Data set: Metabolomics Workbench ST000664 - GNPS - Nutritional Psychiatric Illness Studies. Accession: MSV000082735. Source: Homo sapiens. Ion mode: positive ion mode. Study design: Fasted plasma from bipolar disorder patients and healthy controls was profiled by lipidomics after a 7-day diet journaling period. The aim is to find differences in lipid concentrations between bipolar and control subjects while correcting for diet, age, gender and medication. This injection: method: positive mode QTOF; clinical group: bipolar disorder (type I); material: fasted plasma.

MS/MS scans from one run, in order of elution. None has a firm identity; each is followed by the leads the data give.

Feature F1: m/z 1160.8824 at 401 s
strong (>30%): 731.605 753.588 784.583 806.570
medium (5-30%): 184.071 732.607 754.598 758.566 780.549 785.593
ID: Tentative composition C68H123NO11P+.

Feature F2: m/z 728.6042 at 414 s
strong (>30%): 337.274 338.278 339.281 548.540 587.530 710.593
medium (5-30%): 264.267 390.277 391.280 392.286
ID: C42H82NO8+; most likely C42H81NO8 as [M+H]+. No structure assigned.

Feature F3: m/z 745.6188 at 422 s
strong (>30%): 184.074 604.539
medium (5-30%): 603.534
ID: The ion is C42H86N2O6P+.

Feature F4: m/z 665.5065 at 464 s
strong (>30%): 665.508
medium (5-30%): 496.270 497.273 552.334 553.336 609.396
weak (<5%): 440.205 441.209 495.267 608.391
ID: Tentative composition C41H70NaO5+. Another ion of the same compound would help confirm this.

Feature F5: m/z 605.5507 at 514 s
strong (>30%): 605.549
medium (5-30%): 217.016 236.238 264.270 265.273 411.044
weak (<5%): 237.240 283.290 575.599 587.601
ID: Tentative composition C39H73O4+. Another ion of the same compound would help confirm this.

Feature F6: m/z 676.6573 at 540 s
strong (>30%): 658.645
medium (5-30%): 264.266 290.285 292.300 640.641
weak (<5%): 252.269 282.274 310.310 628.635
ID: The ion is C44H86NO3+. This scan alone may not settle the call.

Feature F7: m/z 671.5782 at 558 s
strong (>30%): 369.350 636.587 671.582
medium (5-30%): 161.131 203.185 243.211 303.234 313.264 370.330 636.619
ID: Likely the lipid CE 20:5 (C47H74O2, [M+H]+).

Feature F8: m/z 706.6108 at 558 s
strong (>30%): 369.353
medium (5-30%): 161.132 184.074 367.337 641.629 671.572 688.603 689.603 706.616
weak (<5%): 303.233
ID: Tentatively the lipid CE 20:4;O (C47H76O3, [M+NH4]+). This scan alone may not settle the call.
Peak assignments: 161.132: C12H17+; 367.337: C27H43+; 369.353: C27H45+; 688.603: C47H78NO2+ (H2O lost); 706.616: precursor

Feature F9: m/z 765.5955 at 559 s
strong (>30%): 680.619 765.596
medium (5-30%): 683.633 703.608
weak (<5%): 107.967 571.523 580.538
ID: Tentative composition C47H82NaO6+. Another ion of the same compound would help confirm this.

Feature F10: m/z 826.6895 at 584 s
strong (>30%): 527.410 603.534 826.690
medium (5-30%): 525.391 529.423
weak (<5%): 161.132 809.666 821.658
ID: Tentative composition C52H92NO6+.
Peak assignments: 161.132: C12H17+; 525.391: C34H53O4+; 527.410: C34H55O4+; 529.423: C34H57O4+; 603.534: C39H71O4+; 826.690: precursor

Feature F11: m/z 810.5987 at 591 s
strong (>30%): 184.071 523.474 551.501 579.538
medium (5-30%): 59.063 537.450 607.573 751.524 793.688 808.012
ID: Likely the lipid PC 38:4 (C46H84NO8P, [M+H]+).
Peak assignments: 523.474: C33H63O4+; 537.450: C33H61O5+; 551.501: C35H67O4+; 751.524: C43H76O8P+ (C3H9N lost)

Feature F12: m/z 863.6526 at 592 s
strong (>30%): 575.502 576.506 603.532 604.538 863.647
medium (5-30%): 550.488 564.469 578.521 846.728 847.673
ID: Tentative composition C53H92KO6+.
Peak assignments: 575.502: C37H67O4+; 576.506: C39H69K+•; 578.521: C39H71K+•; 604.538: C41H73K+•; 863.647: precursor

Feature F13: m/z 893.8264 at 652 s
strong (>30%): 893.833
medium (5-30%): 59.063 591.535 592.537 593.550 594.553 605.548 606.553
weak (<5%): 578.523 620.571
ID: The ion is C55H109N2O6+. Another ion of the same compound would help confirm this.

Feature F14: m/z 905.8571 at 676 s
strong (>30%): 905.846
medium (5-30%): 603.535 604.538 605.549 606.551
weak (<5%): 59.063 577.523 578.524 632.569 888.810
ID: Tentative composition C57H113N2O5+. Another ion of the same compound would help confirm this.

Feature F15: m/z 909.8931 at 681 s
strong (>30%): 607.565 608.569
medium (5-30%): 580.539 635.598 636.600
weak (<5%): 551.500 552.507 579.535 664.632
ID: Tentative composition C57H117N2O5+. Another ion of the same compound would help confirm this.
